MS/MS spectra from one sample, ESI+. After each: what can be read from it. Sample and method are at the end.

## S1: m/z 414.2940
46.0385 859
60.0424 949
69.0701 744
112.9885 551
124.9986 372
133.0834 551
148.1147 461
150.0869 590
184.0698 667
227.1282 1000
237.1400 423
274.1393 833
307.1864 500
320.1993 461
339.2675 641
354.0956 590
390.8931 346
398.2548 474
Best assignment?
Formula candidates: C21H40N3O5+ (score 0.12, explains 62%). By mass alone: 69.0701 C5H9+, 60.0424 C2H6NO+. RT = 14.3 min CE 20.

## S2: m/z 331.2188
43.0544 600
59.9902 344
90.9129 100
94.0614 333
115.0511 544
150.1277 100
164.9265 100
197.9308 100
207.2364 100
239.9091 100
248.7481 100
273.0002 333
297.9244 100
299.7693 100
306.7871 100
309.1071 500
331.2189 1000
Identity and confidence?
By mass alone: 150.1277 C10H16N+, 43.0544 C3H7+. RT = 14.3 min CE 20.

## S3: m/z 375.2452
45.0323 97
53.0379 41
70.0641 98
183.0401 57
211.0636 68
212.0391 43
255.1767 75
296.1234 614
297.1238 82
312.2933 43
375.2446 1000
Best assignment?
By mass alone: 70.0641 C4H8N+, 45.0323 C2H5O+. Commonly read as 70.0641 (proline immonium), though other structures fit. RT = 14.3 min CE 20.

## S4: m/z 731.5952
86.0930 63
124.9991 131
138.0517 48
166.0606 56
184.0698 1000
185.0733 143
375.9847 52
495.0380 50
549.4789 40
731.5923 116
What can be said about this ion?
The ion is C41H84N2O6P+. RT = 14.3 min CE 20.

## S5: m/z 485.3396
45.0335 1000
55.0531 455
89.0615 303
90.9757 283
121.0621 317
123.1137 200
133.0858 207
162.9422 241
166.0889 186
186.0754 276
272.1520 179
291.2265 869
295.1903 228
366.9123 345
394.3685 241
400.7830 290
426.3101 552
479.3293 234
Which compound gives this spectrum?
By mass alone: 55.0531 C4H7+, 45.0335 C2H5O+. RT = 14.3 min CE 20.

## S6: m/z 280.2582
41.0387 1000 C3H5+
43.0167 382 C2H3O+
45.0311 91
45.9822 82
55.0530 682 C4H7+
57.0693 691 C4H9+
58.9082 82
67.0541 373 C5H7+
69.0696 736 C5H9+
72.0423 291 C3H6NO+
81.0645 582
106.0727 82
116.9031 82
130.0747 82
138.1702 82
192.0907 236
201.0503 273
203.1743 409
What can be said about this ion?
Best ion formula, uncertain: C18H34NO+. This scan alone may not settle the call. (p = 0.73). RT = 14.3 min CE 20.

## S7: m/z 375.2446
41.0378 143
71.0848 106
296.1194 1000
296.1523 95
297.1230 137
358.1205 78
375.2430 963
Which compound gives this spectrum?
By mass alone: 71.0848 C5H11+, 41.0378 C3H5+. RT = 14.3 min CE 20.

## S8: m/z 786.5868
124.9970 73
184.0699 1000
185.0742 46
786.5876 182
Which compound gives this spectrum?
Best ion formula, uncertain: C44H85NO8P+. This scan alone may not settle the call. RT = 14.3 min CE 20.

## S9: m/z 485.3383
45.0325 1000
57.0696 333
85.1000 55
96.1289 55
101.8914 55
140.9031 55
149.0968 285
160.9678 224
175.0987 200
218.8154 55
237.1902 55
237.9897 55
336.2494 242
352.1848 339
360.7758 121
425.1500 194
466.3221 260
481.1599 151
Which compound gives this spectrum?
By mass alone: 85.1000 C6H13+, 57.0696 C4H9+, 45.0325 C2H5O+. RT = 14.3 min CE 20.

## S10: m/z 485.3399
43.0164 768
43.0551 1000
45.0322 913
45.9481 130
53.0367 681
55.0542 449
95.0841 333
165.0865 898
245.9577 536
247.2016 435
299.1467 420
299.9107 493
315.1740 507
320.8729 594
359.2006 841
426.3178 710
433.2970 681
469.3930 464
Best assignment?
By mass alone: 55.0542 C4H7+, 45.0322 C2H5O+, 43.0551 C3H7+, 43.0164 C2H3O+. RT = 14.3 min CE 20.

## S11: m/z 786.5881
184.0705 1000 C5H15NO4P+
185.0732 108
786.5876 173 C44H85NO8P+ precursor
Identity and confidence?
Best ion formula, uncertain: C44H85NO8P+. This scan alone may not settle the call. (p = 0.85). RT = 14.3 min CE 20.

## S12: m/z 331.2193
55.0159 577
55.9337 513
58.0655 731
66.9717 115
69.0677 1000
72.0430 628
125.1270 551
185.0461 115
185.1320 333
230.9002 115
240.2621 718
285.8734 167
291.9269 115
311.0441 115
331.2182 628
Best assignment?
By mass alone: 72.0430 C3H6NO+, 69.0677 C5H9+, 58.0655 C3H8N+, 55.0159 C3H3O+. RT = 14.3 min CE 20.

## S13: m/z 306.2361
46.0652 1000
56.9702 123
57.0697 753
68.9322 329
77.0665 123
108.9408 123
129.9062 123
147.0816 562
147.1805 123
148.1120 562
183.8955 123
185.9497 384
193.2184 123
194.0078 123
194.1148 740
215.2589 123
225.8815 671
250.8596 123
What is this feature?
Formula candidates: C14H32N3O4+ (score 0.10, explains 42%). By mass alone: 57.0697 C4H9+, 46.0652 C2H8N+. RT = 14.3 min CE 20.

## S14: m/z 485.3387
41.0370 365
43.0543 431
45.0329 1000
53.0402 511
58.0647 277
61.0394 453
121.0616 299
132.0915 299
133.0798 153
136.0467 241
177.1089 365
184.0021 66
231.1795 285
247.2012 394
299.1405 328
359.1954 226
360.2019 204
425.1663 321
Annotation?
Formula candidates: C26H49N2O4S+ (score 0.17, explains 87%). By mass alone: 58.0647 C3H8N+, 53.0402 C4H5+, 45.0329 C2H5O+, 43.0543 C3H7+, 41.0370 C3H5+. RT = 14.3 min CE 20.

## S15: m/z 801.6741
122.1020 67
146.9806 45
162.9530 45
184.0703 1000 C5H15NO4P+
185.0740 149
195.0005 65
248.9712 46
264.2672 71 C18H34N+
367.3228 52
502.3268 46
619.5099 60
708.4789 42
734.5343 42
782.5532 47
784.6594 53 C46H91NO6P+ (loss of NH3)
785.5543 65
799.6537 117
801.6698 157
What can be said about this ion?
Best ion formula, uncertain: C46H94N2O6P+. (p = 0.58). RT = 14.3 min CE 20.

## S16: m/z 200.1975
41.0379 1000 C3H5+
43.0173 262 C2H3O+
43.0531 952 C3H7+
43.9930 125
44.0127 202 CH2NO+
66.0871 54
67.0537 190 C5H7+
158.0584 303
What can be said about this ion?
C12H26NO+; most likely C12H25NO as [M+H]+. No structure assigned. This scan alone may not settle the call. (p = 0.82). RT = 14.3 min CE 20.
Candidates for C12H25NO [M+H]+, with the chance of each: Dodecanamide, CCCCCCCCCCCC(N)=O: 0.08 | other: 0.92

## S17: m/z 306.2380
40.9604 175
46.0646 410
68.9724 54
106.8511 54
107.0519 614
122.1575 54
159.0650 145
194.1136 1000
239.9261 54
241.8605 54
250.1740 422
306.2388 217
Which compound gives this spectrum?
Neutral losses: C4H8 to 250.1740. By mass alone: 46.0646 C2H8N+. RT = 14.3 min CE 20.

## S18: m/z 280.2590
41.0371 227 C3H5+
44.0119 227 CH2NO+
45.0333 261 C2H5O+
55.0537 1000 C4H7+
57.0711 233 C4H9+
67.0545 409 C5H7+
81.0689 199 C6H9+
95.0822 250
103.0336 261
107.0823 409
111.1156 239 C8H15+
123.0781 256 C8H11O+
125.0938 170 C8H13O+
128.1011 176
159.9649 256
234.1404 153
239.2496 176
245.2306 250
What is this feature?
Best ion formula, uncertain: C18H34NO+. (p = 0.76). RT = 14.3 min CE 20.

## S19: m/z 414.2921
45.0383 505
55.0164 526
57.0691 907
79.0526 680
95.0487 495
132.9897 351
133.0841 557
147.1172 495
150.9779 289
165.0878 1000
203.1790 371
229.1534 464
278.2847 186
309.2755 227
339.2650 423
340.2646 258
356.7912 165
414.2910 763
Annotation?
Formula candidates: C21H40N3O5+ (score 0.14, explains 72%). By mass alone: 57.0691 C4H9+, 55.0164 C3H3O+. RT = 14.3 min CE 20.

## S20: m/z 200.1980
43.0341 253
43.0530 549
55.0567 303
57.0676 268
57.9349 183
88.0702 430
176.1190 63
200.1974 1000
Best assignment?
The ion is C12H26NO+. This scan alone may not settle the call. RT = 14.3 min CE 20.

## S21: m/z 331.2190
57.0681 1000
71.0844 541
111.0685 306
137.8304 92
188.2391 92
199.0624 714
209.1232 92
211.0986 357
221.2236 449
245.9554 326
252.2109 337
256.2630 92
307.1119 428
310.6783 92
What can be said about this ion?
By mass alone: 71.0844 C5H11+, 57.0681 C4H9+. RT = 14.3 min CE 20.

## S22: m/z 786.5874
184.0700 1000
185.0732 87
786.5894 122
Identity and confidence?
Best ion formula, uncertain: C44H85NO8P+. This scan alone may not settle the call. (p = 0.85). RT = 14.3 min CE 20.

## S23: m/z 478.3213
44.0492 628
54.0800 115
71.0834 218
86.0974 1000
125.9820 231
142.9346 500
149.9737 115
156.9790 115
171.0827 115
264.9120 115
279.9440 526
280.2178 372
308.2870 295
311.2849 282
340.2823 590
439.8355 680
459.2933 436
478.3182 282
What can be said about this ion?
Best ion formula, uncertain: C24H49NO6P+. This scan alone may not settle the call. RT = 14.3 min CE 20.

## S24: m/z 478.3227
44.9047 141
56.9892 141
69.0691 688 C5H9+
81.0676 656 C6H9+
99.9572 141
126.8398 141
193.8481 141
206.1112 281
246.0855 141 C10H17NO4P+
273.2340 141
277.2151 594
283.2642 438 C18H35O2+
335.1699 703
337.2711 453 C21H37O3+
339.2821 547
340.0993 672
411.1725 312
478.3212 1000 C24H49NO6P+ precursor
Which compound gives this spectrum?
Best ion formula, uncertain: C24H49NO6P+. This scan alone may not settle the call. (p = 0.72). RT = 14.3 min CE 20.

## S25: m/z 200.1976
53.0837 54
57.0690 1000 C4H9+
81.9956 54
102.0883 132
113.0105 54
Annotation?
Best ion formula, uncertain: C12H26NO+. (p = 0.54). RT = 14.3 min CE 20.

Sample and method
Source: Homo sapiens
Instrument: Bruker TIMS tof MS
This injection: extract: untreated raw urine; material: urine; sample source: Urine; chromatography: Reversed phase; Bruker Intensity Solo 1.8 C18-2 (2.1 × 100 mm 1.8 μm 90 Å); factor: Metabolite peak Area
Dataset: Evaluation of FASP protocol for a mass spectrometry based multiomics analysis of urine sample
